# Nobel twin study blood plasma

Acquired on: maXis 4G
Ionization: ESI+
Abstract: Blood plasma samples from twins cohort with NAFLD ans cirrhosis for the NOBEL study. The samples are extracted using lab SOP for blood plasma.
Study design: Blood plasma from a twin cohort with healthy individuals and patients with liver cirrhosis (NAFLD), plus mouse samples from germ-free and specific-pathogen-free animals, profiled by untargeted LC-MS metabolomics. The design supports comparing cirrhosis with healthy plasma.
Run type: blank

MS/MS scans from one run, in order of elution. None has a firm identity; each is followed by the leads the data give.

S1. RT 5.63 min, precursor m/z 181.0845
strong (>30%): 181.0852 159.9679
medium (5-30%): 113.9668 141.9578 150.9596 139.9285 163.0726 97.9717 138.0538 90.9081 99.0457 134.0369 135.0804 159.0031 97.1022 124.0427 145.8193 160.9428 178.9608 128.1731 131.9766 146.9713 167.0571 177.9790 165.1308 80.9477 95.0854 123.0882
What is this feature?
Unassigned.

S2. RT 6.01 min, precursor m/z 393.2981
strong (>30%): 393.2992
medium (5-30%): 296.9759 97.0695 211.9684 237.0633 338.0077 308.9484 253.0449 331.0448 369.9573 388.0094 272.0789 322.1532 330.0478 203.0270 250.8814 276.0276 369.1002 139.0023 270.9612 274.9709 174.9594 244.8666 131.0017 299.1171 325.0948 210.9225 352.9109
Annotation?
Ion formula probably C22H42NaO4+. This ion alone may not settle the call. Much of the strong signal is not assigned to this ion.

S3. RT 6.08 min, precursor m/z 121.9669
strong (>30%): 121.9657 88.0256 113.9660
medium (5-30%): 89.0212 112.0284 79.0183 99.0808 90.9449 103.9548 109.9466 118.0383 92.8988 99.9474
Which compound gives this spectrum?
Reads as inorganic or metal-containing ion. A better scan would help confirm this.

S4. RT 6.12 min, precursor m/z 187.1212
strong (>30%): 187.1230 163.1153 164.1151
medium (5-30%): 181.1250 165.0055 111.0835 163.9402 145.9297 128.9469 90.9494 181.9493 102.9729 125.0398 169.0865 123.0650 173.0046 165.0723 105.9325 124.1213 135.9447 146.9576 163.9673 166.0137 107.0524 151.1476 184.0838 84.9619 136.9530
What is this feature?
Unknown.

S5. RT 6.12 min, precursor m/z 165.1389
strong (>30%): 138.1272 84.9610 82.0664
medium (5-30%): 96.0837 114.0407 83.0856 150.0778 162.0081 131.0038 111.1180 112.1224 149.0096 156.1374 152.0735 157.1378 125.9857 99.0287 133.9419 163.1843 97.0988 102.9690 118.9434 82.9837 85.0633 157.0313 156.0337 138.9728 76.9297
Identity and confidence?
Ion C10H17N2+, likely [M+H]+ of C10H16N2; structure open. Much of the strong signal is not assigned to this ion.

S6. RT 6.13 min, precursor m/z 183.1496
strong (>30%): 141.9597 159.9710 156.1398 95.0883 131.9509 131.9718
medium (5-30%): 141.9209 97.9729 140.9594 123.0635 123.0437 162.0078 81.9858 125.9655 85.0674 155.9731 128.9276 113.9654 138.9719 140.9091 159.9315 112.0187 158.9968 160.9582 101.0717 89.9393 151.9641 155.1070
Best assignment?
The ion is C10H19N2O+. A better scan would help confirm this. Much of the strong signal is not assigned to this ion.

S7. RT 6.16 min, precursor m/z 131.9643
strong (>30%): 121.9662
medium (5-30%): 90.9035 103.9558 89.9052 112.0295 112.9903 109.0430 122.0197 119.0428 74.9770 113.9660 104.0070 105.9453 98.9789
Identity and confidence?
Reads as inorganic or metal-containing ion.

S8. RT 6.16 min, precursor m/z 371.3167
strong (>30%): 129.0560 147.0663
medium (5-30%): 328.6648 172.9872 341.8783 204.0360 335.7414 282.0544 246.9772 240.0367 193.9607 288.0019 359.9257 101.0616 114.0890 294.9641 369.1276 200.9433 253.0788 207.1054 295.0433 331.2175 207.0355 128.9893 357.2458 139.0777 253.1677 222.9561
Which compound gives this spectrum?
The ion is C22H43O4+. A better scan would help confirm this. Much of the strong signal is not assigned to this ion.

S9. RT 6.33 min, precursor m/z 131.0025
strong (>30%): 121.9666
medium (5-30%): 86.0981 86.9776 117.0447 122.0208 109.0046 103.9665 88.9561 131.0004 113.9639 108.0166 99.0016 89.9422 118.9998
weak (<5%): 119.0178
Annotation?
Reads as inorganic or metal-containing ion. A better scan would help confirm this.

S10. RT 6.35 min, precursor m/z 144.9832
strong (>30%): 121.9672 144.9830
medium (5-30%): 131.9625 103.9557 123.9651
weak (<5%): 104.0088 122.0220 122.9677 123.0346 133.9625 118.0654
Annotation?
Reads as chromium adduct ion (CrC2H7NO3+). A better scan would help confirm this.

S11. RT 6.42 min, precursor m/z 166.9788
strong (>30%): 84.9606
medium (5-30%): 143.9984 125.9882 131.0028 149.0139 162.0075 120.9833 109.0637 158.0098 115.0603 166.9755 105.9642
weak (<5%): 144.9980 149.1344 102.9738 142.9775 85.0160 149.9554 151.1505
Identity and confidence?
Reads as iron adduct ion (FeC6H7O2+).

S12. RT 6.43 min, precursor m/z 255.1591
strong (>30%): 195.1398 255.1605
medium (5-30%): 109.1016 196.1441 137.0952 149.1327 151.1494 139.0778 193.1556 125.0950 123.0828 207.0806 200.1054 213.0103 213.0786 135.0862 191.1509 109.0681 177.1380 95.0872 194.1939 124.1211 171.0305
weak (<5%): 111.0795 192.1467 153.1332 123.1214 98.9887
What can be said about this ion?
Ion formula probably C14H23O4+.

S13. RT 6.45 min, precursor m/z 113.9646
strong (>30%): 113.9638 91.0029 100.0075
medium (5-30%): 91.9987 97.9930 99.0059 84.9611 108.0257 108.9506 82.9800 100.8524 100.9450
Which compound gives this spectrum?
Reads as iron adduct ion (FeC2H4NO+). A better scan would help confirm this.

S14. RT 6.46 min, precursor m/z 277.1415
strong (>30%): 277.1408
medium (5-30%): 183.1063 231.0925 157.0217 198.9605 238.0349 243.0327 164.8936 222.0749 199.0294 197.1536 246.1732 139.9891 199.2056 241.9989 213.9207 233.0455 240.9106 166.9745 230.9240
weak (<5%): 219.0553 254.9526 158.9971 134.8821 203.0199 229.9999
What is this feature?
The ion is C14H22NaO4+. This ion alone may not settle the call.

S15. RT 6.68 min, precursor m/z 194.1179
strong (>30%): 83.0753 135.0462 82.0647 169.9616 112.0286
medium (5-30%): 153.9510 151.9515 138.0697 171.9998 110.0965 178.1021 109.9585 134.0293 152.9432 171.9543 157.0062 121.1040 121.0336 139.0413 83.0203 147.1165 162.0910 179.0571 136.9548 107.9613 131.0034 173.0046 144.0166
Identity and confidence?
Neutral losses: CH4O to 162.0910.

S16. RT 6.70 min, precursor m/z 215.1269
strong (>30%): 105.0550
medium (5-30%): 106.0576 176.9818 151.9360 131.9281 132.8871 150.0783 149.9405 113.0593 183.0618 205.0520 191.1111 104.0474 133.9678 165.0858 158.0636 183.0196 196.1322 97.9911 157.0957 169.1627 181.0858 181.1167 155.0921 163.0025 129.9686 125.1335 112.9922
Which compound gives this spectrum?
Unknown.

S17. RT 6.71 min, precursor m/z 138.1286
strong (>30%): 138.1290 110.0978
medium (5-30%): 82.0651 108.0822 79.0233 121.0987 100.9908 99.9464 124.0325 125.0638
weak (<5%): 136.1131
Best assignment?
Ion formula probably C9H16N+. Possibly formed in the source.

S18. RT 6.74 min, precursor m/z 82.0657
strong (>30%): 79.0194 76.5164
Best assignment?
The ion is C5H8N+. Possibly formed in the source. Much of the strong signal is not assigned to this ion.

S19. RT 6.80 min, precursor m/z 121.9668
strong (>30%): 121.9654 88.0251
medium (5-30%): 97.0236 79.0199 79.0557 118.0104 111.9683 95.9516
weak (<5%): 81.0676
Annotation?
Reads as inorganic or metal-containing ion. A better scan would help confirm this.
